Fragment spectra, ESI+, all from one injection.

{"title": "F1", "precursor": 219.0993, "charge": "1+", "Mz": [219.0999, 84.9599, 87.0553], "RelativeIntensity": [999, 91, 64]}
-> Ion formula probably C11H16NaO3+. This ion alone may not settle the call. Eluted at 4.2 min.

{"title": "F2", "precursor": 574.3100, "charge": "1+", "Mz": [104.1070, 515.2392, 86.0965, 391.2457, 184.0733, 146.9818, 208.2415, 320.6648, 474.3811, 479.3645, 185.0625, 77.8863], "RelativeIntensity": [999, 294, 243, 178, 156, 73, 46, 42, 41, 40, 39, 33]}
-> Tentatively the lipid LPC 18:2;O2 (C26H50NO9P, [M+Na]+). Eluted at 4.5 min.
Peak assignments: 86.0965 C5H12N+ | 104.1070 C5H14NO+ | 146.9818 C2H5NaO4P+ | 391.2457 C21H36NaO5+ (loss of C5H14NO4P) | 515.2392 C23H41NaO9P+ (loss of C3H9N)

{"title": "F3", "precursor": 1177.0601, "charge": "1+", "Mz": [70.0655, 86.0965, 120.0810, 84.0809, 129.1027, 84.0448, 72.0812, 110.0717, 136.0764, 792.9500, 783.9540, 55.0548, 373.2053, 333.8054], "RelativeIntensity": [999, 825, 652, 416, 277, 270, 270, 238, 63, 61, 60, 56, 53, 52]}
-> Low-mass fragments fit 136.0764 C8H10NO+, 129.1027 C6H13N2O+, 120.0810 C8H10N+, 86.0965 C5H12N+, 84.0809 C5H10N+, 84.0448 C4H6NO+, 72.0812 C4H10N+, 70.0655 C4H8N+, 55.0548 C4H7+. Eluted at 4.6 min.

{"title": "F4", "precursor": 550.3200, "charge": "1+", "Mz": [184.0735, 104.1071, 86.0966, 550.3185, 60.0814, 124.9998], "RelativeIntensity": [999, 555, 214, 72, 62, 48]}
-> Low-mass fragments fit 104.1071 C5H14NO+, 86.0966 C5H12N+, 60.0814 C3H10N+. Tentative formulas, best first: C24H49NNaO11+, score 0.44. Eluted at 4.8 min.

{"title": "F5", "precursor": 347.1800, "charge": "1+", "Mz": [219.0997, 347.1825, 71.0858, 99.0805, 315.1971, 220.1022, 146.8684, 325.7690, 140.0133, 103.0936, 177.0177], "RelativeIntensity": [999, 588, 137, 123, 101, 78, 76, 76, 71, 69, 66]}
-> Low-mass fragments fit 99.0805 C6H11O+, 71.0858 C5H11+. Eluted at 5.5 min.

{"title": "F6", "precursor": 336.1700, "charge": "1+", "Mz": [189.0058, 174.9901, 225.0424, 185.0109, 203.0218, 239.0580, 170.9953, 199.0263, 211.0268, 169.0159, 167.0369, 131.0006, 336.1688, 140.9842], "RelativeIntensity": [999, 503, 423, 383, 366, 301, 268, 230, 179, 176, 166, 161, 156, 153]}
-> Reads as metal adduct ion. Eluted at 7.9 min.

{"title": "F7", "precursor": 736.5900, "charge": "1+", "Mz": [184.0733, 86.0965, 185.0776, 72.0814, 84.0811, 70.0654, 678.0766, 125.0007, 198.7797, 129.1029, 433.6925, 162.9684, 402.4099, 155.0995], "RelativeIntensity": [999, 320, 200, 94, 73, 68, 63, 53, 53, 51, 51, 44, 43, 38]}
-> Low-mass fragments fit 129.1029 C6H13N2O+, 86.0965 C5H12N+, 84.0811 C5H10N+, 72.0814 C4H10N+, 70.0654 C4H8N+. Eluted at 11.9 min.

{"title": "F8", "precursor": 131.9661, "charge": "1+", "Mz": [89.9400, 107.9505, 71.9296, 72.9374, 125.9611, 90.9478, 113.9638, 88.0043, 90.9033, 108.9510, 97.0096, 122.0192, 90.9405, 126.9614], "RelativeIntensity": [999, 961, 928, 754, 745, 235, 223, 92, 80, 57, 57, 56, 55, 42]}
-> Reads as inorganic or metal-containing ion. Eluted at 12.1 min.

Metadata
Sample origin: Mus musculus
Instrument: Q Exactive
Sex: female
Extract: methanol-water (1:1)
Method: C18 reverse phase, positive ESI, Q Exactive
Material: uterus
Study: ABX 3D Mouse Plates 17-21
